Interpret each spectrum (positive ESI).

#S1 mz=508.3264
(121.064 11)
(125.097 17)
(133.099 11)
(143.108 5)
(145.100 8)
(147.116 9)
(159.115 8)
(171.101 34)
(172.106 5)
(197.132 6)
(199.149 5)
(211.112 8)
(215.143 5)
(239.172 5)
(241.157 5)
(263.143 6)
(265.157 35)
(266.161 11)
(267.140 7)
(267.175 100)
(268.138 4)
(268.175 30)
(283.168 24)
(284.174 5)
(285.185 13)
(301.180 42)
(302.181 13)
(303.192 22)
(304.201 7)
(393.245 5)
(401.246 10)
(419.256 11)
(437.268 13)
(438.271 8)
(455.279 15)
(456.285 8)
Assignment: The ion is C28H46NO7+. Class: Steroids and steroid derivatives. Observed at 5.1 min.
Peak assignments: 455.279: C28H39O5+; 437.268: C28H37O4+; 419.256: C28H35O3+; 301.180: C19H25O3+; 285.185: C19H25O2+; 268.175: C11H26NO6+; 268.138: C10H22NO7+; 265.157: C19H21O+; 263.143: C19H19O+; 241.157: C17H21O+; 215.143: C15H19O+; 197.132: C15H17+; 171.101: C9H15O3+; 147.116: C11H15+; 145.100: C11H13+; 125.097: C8H13O+; 121.064: C8H9O+

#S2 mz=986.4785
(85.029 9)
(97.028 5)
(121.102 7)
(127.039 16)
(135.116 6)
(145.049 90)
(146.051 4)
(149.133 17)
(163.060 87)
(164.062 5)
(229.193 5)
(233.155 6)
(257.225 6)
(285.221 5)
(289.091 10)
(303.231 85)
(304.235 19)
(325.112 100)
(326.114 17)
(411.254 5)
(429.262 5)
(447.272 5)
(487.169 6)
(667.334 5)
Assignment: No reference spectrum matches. Formula: undetermined. Fragments with one fitting formula: 149.133 C11H17+, 135.116 C10H15+, 127.039 C6H7O3+, 97.028 C5H5O2+, 85.029 C4H5O2+. Observed at 4.8 min.

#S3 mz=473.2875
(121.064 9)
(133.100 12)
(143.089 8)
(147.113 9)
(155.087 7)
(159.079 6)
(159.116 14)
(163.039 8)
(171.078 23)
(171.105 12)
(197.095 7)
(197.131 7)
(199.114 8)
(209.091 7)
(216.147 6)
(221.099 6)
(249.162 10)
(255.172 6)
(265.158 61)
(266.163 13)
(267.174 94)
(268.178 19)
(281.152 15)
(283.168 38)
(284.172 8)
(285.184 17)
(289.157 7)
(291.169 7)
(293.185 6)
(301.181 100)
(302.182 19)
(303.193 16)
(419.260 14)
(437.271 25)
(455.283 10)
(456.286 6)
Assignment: The ion is C28H41O6+. Class: Steroids and steroid derivatives. Observed at 5.1 min.
Candidates for C28H40O6 [M+H]+, with the chance of each: Dihydrowithaferin A, CC1=C(CO)C(=O)OC(C(C)C2CCC3C4CC5OC56C(O)CCC(=O)C6(C)C4CCC23C)C1 0.16; jaborosalactone O, CC1=C(C)C(=O)OC(C(C)C2(O)CCC3C4CC5OC56CCCC(=O)C6(CO)C4CCC32C)C1 0.04; other 0.80
Peak assignments: 303.193: C19H27O3+; 285.184: C19H25O2+; 283.168: C19H23O2+; 281.152: C19H21O2+; 267.174: C19H23O+; 265.158: C19H21O+; 255.172: C18H23O+; 249.162: C19H21+; 197.131: C15H17+; 197.095: C14H13O+; 163.039: C9H7O3+; 159.116: C12H15+; 133.100: C10H13+; 121.064: C8H9O+

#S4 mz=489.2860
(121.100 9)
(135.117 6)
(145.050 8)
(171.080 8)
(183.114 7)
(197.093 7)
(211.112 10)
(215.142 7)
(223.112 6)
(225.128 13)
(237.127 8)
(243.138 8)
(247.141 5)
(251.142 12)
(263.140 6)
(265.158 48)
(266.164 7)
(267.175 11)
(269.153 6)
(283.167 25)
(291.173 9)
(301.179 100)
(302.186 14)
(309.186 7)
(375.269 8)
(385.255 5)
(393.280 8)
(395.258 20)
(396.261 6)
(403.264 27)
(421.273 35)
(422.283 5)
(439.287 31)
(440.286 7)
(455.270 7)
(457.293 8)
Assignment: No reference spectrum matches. Formula: undetermined. Fragments with one fitting formula: 135.117 C10H15+, 121.100 C9H13+. Observed at 5.4 min.

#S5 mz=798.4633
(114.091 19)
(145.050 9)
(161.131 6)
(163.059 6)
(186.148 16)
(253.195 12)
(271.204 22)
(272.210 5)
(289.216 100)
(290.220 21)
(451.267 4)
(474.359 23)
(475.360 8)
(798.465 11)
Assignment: C41H68NO14+; most likely C41H67NO14 as [M+H]+. No structure assigned. Observed at 5.3 min.
Peak assignments: 798.465: precursor; 475.360: C26H51O7+; 451.267: C25H39O7+; 289.216: C19H29O2+; 271.204: C19H27O+; 253.195: C19H25+; 186.148: C10H20NO2+; 163.059: C6H11O5+; 161.131: C12H17+; 145.050: C6H9O4+; 114.091: C6H12NO+

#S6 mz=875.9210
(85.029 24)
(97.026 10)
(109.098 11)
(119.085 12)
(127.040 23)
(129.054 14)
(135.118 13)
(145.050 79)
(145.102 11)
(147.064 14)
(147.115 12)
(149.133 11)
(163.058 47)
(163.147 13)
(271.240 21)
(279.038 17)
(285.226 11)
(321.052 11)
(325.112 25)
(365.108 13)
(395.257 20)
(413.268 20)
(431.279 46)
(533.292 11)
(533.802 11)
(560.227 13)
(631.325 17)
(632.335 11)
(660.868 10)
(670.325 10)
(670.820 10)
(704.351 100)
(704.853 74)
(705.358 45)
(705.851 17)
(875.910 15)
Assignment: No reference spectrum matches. Formula: undetermined. Fragments with one fitting formula: 163.147 C12H19+, 119.085 C9H11+, 85.029 C4H5O2+. Observed at 5.6 min.

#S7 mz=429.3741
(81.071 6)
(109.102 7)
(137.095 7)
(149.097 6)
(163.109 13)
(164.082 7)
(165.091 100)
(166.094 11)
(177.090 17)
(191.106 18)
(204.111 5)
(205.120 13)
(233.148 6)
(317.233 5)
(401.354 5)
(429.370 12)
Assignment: The ion is C29H49O2+. This scan alone may not settle the call. Observed at 9.3 min.
Candidates for C29H48O2 [M+H]+, with the chance of each: C=C(C)CCCC(C)CCCC(C)CCCC1(C)CCc2c(C)c(O)c(C)c(C)c2O1 0.30; C=C(C)C(CCC(C)CCCC(C)C)CCC1(C)CCc2c(C)c(O)c(C)c(C)c2O1 0.03; other 0.67
Peak assignments: 429.370: precursor; 191.106: C12H15O2+; 177.090: C11H13O2+; 165.091: C10H13O2+; 137.095: C9H13O+

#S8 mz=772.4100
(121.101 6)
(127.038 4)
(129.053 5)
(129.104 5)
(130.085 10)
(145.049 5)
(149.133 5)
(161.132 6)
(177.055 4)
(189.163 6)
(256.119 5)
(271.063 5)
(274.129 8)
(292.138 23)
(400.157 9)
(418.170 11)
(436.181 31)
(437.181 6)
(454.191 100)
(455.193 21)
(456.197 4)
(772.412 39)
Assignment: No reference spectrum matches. Formula: undetermined. Fragments with one fitting formula: 161.132 C12H17+, 121.101 C9H13+. Observed at 4.7 min.

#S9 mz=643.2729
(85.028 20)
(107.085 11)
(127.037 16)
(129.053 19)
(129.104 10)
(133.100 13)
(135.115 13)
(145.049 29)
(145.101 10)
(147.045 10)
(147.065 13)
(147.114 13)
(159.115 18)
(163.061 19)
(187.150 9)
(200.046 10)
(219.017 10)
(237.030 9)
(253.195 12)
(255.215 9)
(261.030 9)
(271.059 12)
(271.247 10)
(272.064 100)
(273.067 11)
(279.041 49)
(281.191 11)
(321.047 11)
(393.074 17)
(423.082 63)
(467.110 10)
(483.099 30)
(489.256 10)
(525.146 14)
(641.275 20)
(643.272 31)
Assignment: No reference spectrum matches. Formula: undetermined. Fragments with one fitting formula: 159.115 C12H15+, 145.101 C11H13+, 133.100 C10H13+, 107.085 C8H11+, 85.028 C4H5O2+. Observed at 4.7 min.

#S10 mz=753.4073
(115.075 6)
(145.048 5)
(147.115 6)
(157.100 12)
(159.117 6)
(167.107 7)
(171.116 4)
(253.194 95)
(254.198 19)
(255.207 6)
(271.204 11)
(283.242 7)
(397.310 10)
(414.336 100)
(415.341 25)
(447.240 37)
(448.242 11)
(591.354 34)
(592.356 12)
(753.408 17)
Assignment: C39H61O14+; most likely C39H60O14 as [M+H]+. No structure assigned. Observed at 4.7 min.

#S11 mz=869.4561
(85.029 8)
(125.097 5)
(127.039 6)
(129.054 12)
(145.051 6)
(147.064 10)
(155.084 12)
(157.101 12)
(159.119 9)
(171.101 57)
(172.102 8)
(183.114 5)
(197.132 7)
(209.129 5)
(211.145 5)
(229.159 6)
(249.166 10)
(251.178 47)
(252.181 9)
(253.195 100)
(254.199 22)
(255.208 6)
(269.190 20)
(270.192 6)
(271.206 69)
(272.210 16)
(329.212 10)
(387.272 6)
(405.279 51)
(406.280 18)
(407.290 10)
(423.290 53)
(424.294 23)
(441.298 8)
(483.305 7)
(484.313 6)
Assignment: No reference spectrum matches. Formula: undetermined. Fragments with one fitting formula: 171.101 C9H15O3+, 157.101 C12H13+, 155.084 C12H11+, 127.039 C6H7O3+. Observed at 5.1 min.

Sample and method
Source given for the study: food metagenome
Mass spectrometer: maXis
Extract: ethanol
Material: food and beverage
Method: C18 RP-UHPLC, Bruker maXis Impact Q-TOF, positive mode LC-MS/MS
Data set: Global Foodomics dataset 3500
MassIVE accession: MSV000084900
